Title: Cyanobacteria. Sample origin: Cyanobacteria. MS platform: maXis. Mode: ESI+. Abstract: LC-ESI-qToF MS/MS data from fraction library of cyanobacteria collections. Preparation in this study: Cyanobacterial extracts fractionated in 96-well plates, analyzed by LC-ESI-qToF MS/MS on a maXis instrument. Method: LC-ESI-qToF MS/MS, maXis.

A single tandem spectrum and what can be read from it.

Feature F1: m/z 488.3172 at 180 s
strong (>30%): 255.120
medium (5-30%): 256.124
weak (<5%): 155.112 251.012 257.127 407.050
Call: Tentative composition C32H42NO3+.
Peak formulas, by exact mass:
  m/z 255.120 C20H15+
